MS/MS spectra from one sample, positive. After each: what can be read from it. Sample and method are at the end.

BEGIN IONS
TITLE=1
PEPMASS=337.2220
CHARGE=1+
59.0497 100 C3H7O+
87.0440 33 C4H7O2+
231.1356 9
80.9480 9
76.0382 6
END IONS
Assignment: Best ion formula, uncertain: C16H33O7+. A better scan would help confirm this. Estimated probability 0.70. RT 4.1 min.

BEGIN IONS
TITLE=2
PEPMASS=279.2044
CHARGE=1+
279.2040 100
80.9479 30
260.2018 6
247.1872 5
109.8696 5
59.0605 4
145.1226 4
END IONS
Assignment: Best ion formula, uncertain: C14H28N2NaO2+. Another ion of the same compound would help confirm this. RT 4.1 min.

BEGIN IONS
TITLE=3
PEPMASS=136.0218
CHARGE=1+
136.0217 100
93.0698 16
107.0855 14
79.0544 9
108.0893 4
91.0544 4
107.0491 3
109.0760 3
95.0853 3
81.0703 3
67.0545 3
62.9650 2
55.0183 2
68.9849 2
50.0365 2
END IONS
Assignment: Best ion formula, uncertain: C7H6NS+. RT 4.1 min.

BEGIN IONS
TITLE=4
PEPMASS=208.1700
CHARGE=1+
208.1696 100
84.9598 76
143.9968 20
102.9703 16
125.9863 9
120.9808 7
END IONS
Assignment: Best ion formula, uncertain: C13H22NO+. A better scan would help confirm this. Some main peaks are unassigned, so the spectrum may be mixed. RT 4.1 min.

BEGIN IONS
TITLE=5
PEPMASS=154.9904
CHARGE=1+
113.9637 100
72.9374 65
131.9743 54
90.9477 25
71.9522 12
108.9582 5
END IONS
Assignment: Likely inorganic or metal-containing ion. Estimated probability 0.80. RT 4.2 min.

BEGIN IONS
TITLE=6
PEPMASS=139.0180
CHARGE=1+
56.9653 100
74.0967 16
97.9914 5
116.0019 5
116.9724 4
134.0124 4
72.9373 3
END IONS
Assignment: Likely inorganic or metal-containing ion. Estimated probability 0.80. RT 4.2 min.

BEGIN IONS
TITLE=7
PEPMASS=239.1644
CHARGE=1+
239.1643 100 precursor
109.1011 16 C8H13+
211.1694 11 C13H23O2+ (CO lost)
197.0798 8
142.1593 8
221.0799 6
93.0697 6 C7H9+
81.0700 5 C6H9+
119.0852 5 C9H11+
124.0777 4
125.0959 4 C8H13O+
137.0954 4 C9H13O+
END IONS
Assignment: Best ion formula, uncertain: C14H23O3+. Estimated probability 0.85. RT 4.2 min.

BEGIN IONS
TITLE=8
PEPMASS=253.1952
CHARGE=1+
253.1950 100 precursor
197.1325 28 C15H17+ (C4H8 lost)
157.1014 7 C12H13+ (C7H12 lost)
131.0853 4 C10H11+
245.2843 4
170.1512 4
143.0841 4
102.0844 4
70.0347 3
END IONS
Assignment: Best ion formula, uncertain: C19H25+. Estimated probability 0.72. RT 4.2 min.

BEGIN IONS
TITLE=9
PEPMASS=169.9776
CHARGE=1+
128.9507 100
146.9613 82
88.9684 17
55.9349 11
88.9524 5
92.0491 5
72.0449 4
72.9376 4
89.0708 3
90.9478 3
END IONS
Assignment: Likely inorganic or metal-containing ion. Estimated probability 0.80. RT 4.3 min.

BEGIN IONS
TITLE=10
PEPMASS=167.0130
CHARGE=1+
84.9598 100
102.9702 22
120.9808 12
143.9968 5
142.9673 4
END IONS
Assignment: Likely inorganic or metal-containing ion. Estimated probability 0.80. RT 4.3 min.

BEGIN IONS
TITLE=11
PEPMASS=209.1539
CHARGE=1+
84.9597 100
95.0854 57 C7H11+
81.0700 56 C6H9+
135.0805 54 C9H11O+ (C4H10O lost)
93.0698 49 C7H9+
107.0854 42 C8H11+
209.1533 37 precursor
67.0547 33 C5H7+
131.0855 30 C10H11+ (C3H10O2 lost)
180.1747 28
79.0545 26 C6H7+
102.9701 24
83.0857 14 C6H11+
69.0702 14 C5H9+
97.0646 14 C6H9O+
143.9968 13
149.0602 13
121.1012 12 C9H13+ (C4H8O2 lost)
82.0650 11
110.0965 11
96.0807 10
173.1327 10 C13H17+ (2 H2O lost)
55.0546 10 C4H7+
91.0541 9 C7H7+
124.1121 9
149.1332 8 C11H17+ (C2H4O2 lost)
163.1483 8 C12H19+ (CH2O2 lost)
133.1009 7 C10H13+ (C3H8O2 lost)
125.0594 7 C7H9O2+ (C6H12 lost)
190.1589 6
120.9808 6
105.0699 6 C8H9+
162.8515 6
131.1752 5
70.0653 5
50.9827 5
END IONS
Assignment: Ion formula C13H21O2+; adduct and structure open. Estimated probability 0.99. RT 4.3 min.

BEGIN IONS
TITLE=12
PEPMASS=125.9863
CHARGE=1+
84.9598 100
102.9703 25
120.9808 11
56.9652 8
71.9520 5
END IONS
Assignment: Reads as calcium adduct ion (CaC3H4NO2+). Estimated probability 0.65. RT 4.3 min.

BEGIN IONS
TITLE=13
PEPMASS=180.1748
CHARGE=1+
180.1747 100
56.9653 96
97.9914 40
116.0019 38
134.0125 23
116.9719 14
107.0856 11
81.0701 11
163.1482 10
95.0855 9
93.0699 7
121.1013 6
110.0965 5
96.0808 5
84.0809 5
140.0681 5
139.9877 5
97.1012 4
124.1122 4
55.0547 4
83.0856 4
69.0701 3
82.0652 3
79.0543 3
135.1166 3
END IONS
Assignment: Ion formula C12H22N+; adduct and structure open. May be an in-source fragment. Some main peaks are unassigned, so the spectrum may be mixed. RT 4.3 min.

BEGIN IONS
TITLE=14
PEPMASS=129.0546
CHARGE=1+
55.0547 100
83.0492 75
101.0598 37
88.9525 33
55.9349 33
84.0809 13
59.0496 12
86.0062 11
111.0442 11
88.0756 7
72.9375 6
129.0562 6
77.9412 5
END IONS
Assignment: Losses from the precursor: H2O to 111.0442, CO to 101.0598, CH2O2 to 83.0492, C2H2O3 to 55.0547. By mass alone: 111.0442 C6H7O2+, 101.0598 C5H9O2+, 83.0492 C5H7O+, 59.0496 C3H7O+, 55.0547 C4H7+. Formula: undetermined. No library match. RT 4.3 min.

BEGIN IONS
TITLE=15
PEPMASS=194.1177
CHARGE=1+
194.1175 100 precursor
135.0440 66 C8H7O2+ (C3H9N lost)
71.9522 40
130.9889 18
58.0656 17 C3H8N+
112.9784 12
111.9682 9
129.9789 5
107.0491 4 C7H7O+ (C4H9NO lost)
136.0472 2
END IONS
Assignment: C11H16NO2+; most likely C11H16NO2 as [M]+. No structure assigned. Estimated probability 0.81. RT 4.3 min.
Ranked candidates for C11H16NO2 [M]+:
- (4-carboxyphenyl)methyl-trimethylazanium, C[N+](C)(C)Cc1ccc(C(=O)O)cc1, p=0.48
- (3-carboxyphenyl)methyl-trimethylazanium, C[N+](C)(C)Cc1cccc(C(=O)O)c1, p=0.03
- something else, p=0.49

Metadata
Source: Homo sapiens
Mass spectrometer: Q Exactive
This injection: material: blood plasma; method: C18 positive mode Q Exactive; time: Visit2; sampling clock time: 17:20; clinical group: sleep deprivation; extract: methanol-water (4:1)
Data set: ONR Primary - Human-Plasma
